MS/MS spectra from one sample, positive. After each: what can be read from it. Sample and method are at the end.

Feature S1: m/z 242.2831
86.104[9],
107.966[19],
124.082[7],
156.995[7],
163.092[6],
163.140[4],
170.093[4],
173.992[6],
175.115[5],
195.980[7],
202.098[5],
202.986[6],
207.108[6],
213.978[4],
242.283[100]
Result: The ion is C16H36N+. This scan alone may not settle the call. RT 578 s.

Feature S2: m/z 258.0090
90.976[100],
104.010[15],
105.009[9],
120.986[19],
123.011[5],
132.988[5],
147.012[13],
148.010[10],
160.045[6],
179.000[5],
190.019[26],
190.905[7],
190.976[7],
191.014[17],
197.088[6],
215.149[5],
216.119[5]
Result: Likely inorganic or metal-containing ion. This scan alone may not settle the call. RT 595 s.

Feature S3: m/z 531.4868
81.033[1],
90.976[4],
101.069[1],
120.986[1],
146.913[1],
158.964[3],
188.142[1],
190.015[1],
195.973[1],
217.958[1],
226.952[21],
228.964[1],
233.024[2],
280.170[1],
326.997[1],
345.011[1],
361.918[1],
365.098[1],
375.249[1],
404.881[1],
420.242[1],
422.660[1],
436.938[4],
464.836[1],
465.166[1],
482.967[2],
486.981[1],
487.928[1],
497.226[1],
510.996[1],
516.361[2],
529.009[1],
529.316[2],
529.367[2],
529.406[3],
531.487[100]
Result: The ion is C32H64N2NaO2+. This ion alone may not settle the call. RT 576 s.

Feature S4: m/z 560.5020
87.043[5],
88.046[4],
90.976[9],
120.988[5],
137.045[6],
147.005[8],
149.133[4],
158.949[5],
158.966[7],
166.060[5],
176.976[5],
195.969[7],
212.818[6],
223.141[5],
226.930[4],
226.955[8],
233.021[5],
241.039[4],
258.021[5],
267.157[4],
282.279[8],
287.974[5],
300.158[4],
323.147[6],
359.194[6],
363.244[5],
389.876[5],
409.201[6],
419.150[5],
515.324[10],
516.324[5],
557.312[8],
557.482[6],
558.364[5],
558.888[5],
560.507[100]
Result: Best ion formula, uncertain: C36H66NO3+. This scan alone may not settle the call. RT 584 s.

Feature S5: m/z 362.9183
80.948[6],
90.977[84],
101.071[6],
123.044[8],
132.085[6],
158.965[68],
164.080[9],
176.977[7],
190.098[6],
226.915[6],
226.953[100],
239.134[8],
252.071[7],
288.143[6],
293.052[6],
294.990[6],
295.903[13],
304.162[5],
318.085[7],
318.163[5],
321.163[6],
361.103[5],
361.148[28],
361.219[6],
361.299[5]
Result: Likely inorganic or metal-containing ion. RT 590 s.

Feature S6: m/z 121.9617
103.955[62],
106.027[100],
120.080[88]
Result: Likely inorganic or metal-containing ion. This scan alone may not settle the call. RT 600 s.

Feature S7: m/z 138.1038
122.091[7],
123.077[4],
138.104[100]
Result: Best ion formula, uncertain: C7H12N3+. This scan alone may not settle the call. RT 599 s.

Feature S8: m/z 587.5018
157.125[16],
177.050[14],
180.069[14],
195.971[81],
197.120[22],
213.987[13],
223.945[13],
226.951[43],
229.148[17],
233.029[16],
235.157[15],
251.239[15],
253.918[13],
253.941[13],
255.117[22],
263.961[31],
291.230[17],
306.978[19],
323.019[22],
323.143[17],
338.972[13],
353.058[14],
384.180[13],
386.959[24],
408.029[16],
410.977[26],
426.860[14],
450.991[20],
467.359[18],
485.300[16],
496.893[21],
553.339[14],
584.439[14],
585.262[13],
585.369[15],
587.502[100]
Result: Best ion formula, uncertain: C38H67O4+. This scan alone may not settle the call. RT 586 s.

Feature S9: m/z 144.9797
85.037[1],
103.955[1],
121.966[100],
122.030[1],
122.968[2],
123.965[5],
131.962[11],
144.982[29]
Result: Likely inorganic or metal-containing ion. This scan alone may not settle the call. RT 593 s.

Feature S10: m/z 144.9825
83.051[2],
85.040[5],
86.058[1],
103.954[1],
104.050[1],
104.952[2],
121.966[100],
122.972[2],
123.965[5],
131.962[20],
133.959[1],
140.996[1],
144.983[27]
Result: Likely inorganic or metal-containing ion. RT 584 s.

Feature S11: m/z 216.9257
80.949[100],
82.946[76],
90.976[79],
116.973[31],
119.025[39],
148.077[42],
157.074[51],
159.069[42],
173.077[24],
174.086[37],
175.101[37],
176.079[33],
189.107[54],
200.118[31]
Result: Likely inorganic or metal-containing ion. This scan alone may not settle the call. RT 576 s.

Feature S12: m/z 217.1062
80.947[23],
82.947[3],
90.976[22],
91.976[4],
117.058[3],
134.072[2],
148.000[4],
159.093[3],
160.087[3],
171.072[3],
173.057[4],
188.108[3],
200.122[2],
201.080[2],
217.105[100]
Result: Likely inorganic or metal-containing ion. RT 598 s.

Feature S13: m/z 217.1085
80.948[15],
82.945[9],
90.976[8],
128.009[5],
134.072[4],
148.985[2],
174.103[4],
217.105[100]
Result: Likely inorganic or metal-containing ion. RT 583 s.

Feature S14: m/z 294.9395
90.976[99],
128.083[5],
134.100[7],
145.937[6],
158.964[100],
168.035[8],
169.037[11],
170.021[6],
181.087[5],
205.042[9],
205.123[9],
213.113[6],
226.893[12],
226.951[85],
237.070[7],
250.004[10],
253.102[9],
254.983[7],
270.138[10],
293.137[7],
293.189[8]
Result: Likely inorganic or metal-containing ion. RT 590 s.

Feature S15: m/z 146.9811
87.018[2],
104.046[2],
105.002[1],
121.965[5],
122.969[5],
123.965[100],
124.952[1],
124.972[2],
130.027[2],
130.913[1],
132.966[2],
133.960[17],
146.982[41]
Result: Likely inorganic or metal-containing ion. RT 592 s.

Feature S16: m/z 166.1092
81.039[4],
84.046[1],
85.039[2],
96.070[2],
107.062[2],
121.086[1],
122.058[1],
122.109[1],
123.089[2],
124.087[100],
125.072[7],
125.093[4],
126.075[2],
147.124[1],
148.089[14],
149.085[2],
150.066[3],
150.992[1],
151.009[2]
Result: Unassigned. RT 579 s.

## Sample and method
Sample origin: Homo sapiens
MS platform: impact
Preparation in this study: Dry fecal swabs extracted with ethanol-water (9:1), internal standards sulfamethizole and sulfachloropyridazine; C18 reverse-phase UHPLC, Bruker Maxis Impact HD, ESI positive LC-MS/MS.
Sample: clinical group: healthy; extract: ethanol-water (9:1); time: day 18; material: feces; method: C18 reverse phase, ESI positive, Maxis Impact HD
Data set: Malawi Legume Study
